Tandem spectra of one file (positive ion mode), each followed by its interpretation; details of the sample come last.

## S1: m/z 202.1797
strong (>30%): 62.0600 [C2H8NO+] 102.0913 [C5H12NO+] 202.1799 [C11H24NO2+ precursor]
medium (5-30%): 84.0812 [C5H10N+] 97.0114 100.9944 127.8980
Best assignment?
[M+H]+ of C11H23NO2; best candidate, uncertain: 4-Hydroxy-1-(2-hydroxyethyl)-2,2,6,6-tetramethylpiperidine, CC1(C)CC(O)CC(C)(C)N1CCO. Retention time: 163 s. Energy setting: 50.
Candidates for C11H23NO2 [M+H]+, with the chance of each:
  4-Hydroxy-1-(2-hydroxyethyl)-2,2,6,6-tetramethylpiperidine, CC1(C)CC(O)CC(C)(C)N1CCO: 65%
  none of these: 35%

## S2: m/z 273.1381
strong (>30%): 167.0730 [C12H9N+•] 180.0804 [C13H10N+ loss of C6H7N]
medium (5-30%): 106.0657 [C7H8N+] 126.1208 144.8489 181.0899 238.2536 273.1377 [C19H17N2+ precursor]
What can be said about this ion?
C19H17N2+; most likely C19H16N2 as [M+H]+. No structure assigned. Retention time: 163 s. Energy setting: 50.
Candidates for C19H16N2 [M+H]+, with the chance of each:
  9-(2-pyridin-2-ylethyl)carbazole, c1ccc(CCn2c3ccccc3c3ccccc32)nc1: 30%
  9-(2-pyridin-4-ylethyl)carbazole, c1ccc2c(c1)c1ccccc1n2CCc1ccncc1: 18%
  3-(carbazol-9-ylmethyl)aniline, Nc1cccc(Cn2c3ccccc3c3ccccc32)c1: 5%
  none of these: 47%

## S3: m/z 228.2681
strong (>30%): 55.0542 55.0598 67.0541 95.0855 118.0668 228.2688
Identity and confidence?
Ion formula probably C15H34N+. The spectrum may be mixed. Retention time: 164 s. Energy setting: 50.

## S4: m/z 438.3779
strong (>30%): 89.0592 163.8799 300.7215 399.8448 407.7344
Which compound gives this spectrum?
Ion formula probably C23H52NO6+. This scan alone may not settle the call. Some main peaks are unassigned, so the spectrum may be mixed. Retention time: 164 s. Energy setting: 50.

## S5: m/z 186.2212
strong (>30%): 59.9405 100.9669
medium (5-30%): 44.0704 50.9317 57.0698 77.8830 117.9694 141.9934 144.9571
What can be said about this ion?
Ion formula probably C12H28N+. This scan alone may not settle the call. Some main peaks are unassigned, so the spectrum may be mixed. The spectrum may be mixed. Retention time: 164 s. Energy setting: 50.

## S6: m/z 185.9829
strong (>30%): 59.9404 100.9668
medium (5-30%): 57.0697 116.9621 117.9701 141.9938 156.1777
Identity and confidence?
Likely inorganic or metal-containing ion. Retention time: 165 s. Energy setting: 50.

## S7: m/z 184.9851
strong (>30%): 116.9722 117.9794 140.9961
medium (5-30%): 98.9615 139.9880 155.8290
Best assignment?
Likely inorganic or metal-containing ion. Retention time: 165 s. Energy setting: 50.

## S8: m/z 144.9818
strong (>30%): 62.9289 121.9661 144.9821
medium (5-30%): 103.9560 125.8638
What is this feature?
Likely inorganic or metal-containing ion. Retention time: 165 s. Energy setting: 50.

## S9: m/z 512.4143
strong (>30%): 67.0540 [C5H7+] 89.0599 [C4H9O2+] 92.9054 109.0698 170.2012
Identity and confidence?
C26H58NO8+; most likely C26H54O8 as [M+NH4]+. No structure assigned. Likely class: Organooxygen compounds. This scan alone may not settle the call. Retention time: 165 s. Energy setting: 50.
Candidates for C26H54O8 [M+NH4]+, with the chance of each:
  Dodecylheptaglycol, CCCCCCCCCCCCOCCOCCOCCOCCOCCOCCOCCO: 41%
  none of these: 59%

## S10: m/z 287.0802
strong (>30%): 97.0049 [CH6O3P+] 177.0678 [C7H14O3P+] 180.0802
medium (5-30%): 62.0006 128.9317
Which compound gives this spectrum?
Ion formula probably C9H21O6P2+. This scan alone may not settle the call. Retention time: 166 s. Energy setting: 50.

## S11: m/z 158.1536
strong (>30%): 58.0652 [C3H8N+] 158.1541 [C9H20NO+ precursor]
medium (5-30%): 56.9985 69.0699 [C5H9+ loss of C4H11NO] 148.1477
Annotation?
C9H20NO+; most likely C9H19NO as [M+H]+. No structure assigned. Retention time: 166 s. Energy setting: 50.
Candidates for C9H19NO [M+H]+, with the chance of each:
  2,2,6,6-Tetramethyl-4-piperidinol, CC1(C)CC(O)CC(C)(C)N1: 9%
  5-ethyl-1-hydroxy-2,2,3-trimethylpyrrolidine, CCC1CC(C)C(C)(C)N1O: 3%
  none of these: 88%

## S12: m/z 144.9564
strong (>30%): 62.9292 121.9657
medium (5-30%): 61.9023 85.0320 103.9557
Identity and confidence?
Likely inorganic or metal-containing ion. The spectrum may be mixed. Retention time: 166 s. Energy setting: 50.

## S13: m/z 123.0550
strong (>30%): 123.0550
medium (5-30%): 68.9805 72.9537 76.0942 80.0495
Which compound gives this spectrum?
C6H7N2O+; most likely C6H6N2O as [M+H]+. No structure assigned. Retention time: 167 s. Energy setting: 50.

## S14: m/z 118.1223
strong (>30%): 59.0728 72.0807 [C4H10N+ loss of C2H6O] 118.1225 [C6H16NO+ precursor]
medium (5-30%): 44.0494 [C2H6N+ loss of C4H10O] 55.0542 [C4H7+ loss of C2H9NO] 58.0653 [C3H8N+ loss of C3H8O] 74.0961 [C4H12N+ loss of C2H4O] 86.0966 [C5H12N+ loss of CH4O] 100.1118 [C6H14N+ loss of H2O]
Best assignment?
[M+H]+ of C6H15NO; a weak lead is N,N-Diethylethanolamine, CCN(CC)CCO or something close to it. Likely class: Organonitrogen compounds. The spectrum may be mixed. Retention time: 168 s. Energy setting: 50.
Candidates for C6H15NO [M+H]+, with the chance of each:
  N,N-Diethylethanolamine, CCN(CC)CCO: 45%
  none of these: 55%

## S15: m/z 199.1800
strong (>30%): 74.0963 [C4H12N+]
medium (5-30%): 55.0541 [C4H7+] 100.0757 [C5H10NO+ loss of C6H13N] 129.8997 155.8319
Annotation?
C11H23N2O+; most likely C11H22N2O as [M+H]+. No structure assigned. Retention time: 168 s. Energy setting: 50.
Candidates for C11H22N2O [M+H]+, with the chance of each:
  3-cyclohexyl-1,1-diethylurea, CCN(CC)C(=O)NC1CCCCC1: 34%
  none of these: 66%

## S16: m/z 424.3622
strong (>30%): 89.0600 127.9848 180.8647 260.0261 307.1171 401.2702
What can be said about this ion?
Ion formula probably C22H50NO6+. This scan alone may not settle the call. Some main peaks are unassigned, so the spectrum may be mixed. Retention time: 168 s. Energy setting: 50.

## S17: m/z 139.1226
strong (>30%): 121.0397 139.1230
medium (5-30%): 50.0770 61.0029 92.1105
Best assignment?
Ion formula C8H15N2+; adduct and structure open. This scan alone may not settle the call. The spectrum may be mixed. Retention time: 168 s. Energy setting: 50.

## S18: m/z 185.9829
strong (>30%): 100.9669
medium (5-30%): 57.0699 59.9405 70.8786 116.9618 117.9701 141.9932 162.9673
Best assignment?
Likely inorganic or metal-containing ion. Retention time: 170 s. Energy setting: 50.

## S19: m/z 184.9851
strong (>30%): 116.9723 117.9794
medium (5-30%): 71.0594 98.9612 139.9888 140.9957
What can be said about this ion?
Likely inorganic or metal-containing ion. Retention time: 170 s. Energy setting: 50.

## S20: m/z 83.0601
strong (>30%): 42.0338 [C2H4N+ loss of C2H3N]
medium (5-30%): 83.0604 [C4H7N2+ precursor]
weak (<5%): 65.9725 70.9696
Best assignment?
Ion formula probably C4H7N2+. Retention time: 170 s. Energy setting: 50.

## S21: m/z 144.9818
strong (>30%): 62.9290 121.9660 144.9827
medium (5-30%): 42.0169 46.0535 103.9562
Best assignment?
Likely inorganic or metal-containing ion. Retention time: 170 s. Energy setting: 50.

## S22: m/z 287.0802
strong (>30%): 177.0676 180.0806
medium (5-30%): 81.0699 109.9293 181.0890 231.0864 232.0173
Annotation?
Ion formula probably C9H21O6P2+. This scan alone may not settle the call. Some main peaks are unassigned, so the spectrum may be mixed. Retention time: 171 s. Energy setting: 50.

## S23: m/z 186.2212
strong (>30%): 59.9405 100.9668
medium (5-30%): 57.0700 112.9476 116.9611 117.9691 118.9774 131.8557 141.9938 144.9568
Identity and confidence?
Ion formula probably C12H28N+. This scan alone may not settle the call. Some main peaks are unassigned, so the spectrum may be mixed. The spectrum may be mixed. Retention time: 171 s. Energy setting: 50.

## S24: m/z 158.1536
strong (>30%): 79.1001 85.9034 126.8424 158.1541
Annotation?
Ion formula C9H20NO+; adduct and structure open. This scan alone may not settle the call. Some main peaks are unassigned, so the spectrum may be mixed. Retention time: 171 s. Energy setting: 50.

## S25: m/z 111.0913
strong (>30%): 111.0915 [C6H11N2+ precursor]
medium (5-30%): 70.0650 [C4H8N+ loss of C2H3N]
weak (<5%): 51.9400 86.9968 96.0483 100.0113
Best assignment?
Ion formula probably C6H11N2+. Retention time: 171 s. Energy setting: 50.

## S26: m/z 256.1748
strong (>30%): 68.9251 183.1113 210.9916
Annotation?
Ion formula probably C10H26NO6+. This ion alone may not settle the call. Retention time: 172 s. Energy setting: 50.

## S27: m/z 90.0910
strong (>30%): 44.0494 [C2H6N+ loss of C2H6O] 72.0808 [C4H10N+ loss of H2O] 90.0915 [C4H12NO+ precursor]
medium (5-30%): 64.8955
Which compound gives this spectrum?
[M+H]+ of C4H11NO; best candidate, uncertain: Dimethylethanolamine, CN(C)CCO. Likely class: Organonitrogen compounds. This scan alone may not settle the call. The spectrum may be mixed. Retention time: 172 s. Energy setting: 50.
Candidates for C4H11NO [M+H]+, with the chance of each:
  Dimethylethanolamine, CN(C)CCO: 60%
  2-(ethylamino)ethanol, CCNCCO: 11%
  3-(methylamino)propan-1-ol, CNCCCO: 3%
  none of these: 26%

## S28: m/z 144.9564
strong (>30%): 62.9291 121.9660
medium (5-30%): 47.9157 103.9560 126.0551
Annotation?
Likely inorganic or metal-containing ion. The spectrum may be mixed. Retention time: 172 s. Energy setting: 50.

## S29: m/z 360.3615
strong (>30%): 58.0648 [C3H8N+] 91.0539 [C7H7+] 256.0644 360.3622 [C25H46N+ precursor]
Which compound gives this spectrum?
[M]+ of C25H46N; a weak lead is Cetalkonium, CCCCCCCCCCCCCCCC[N+](C)(C)Cc1ccccc1 or something close to it. Likely class: Benzene and substituted derivatives. Retention time: 172 s. Energy setting: 50.
Candidates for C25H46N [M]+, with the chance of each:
  Cetalkonium, CCCCCCCCCCCCCCCC[N+](C)(C)Cc1ccccc1: 37%
  none of these: 63%

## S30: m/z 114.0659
strong (>30%): 44.0493 [C2H6N+ loss of C2H2N2O] 114.0664 [C4H8N3O+ precursor]
medium (5-30%): 106.0628 110.8427
Identity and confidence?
C4H8N3O+; most likely C4H7N3O as [M+H]+. No structure assigned. Retention time: 173 s. Energy setting: 50.
Candidates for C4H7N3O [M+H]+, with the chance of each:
  Creatinine, CN1CC(=O)NC1=N: 26%
  none of these: 74%

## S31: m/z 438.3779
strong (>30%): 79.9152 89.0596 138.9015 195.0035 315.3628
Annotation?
Ion formula probably C23H52NO6+. This scan alone may not settle the call. Some main peaks are unassigned, so the spectrum may be mixed. Retention time: 173 s. Energy setting: 50.

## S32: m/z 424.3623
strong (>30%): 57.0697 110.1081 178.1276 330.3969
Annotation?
Ion formula probably C22H50NO6+. This scan alone may not settle the call. Some main peaks are unassigned, so the spectrum may be mixed. Retention time: 174 s. Energy setting: 50.

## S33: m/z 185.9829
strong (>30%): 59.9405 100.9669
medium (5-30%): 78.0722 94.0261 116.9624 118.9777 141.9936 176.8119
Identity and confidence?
Likely inorganic or metal-containing ion. Retention time: 174 s. Energy setting: 50.

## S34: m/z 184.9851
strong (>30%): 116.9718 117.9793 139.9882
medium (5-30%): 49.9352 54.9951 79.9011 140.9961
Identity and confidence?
Likely inorganic or metal-containing ion. Retention time: 174 s. Energy setting: 50.

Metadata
Acquired on: Thermo Orbitrap Exploris 240
Run type: blank
Data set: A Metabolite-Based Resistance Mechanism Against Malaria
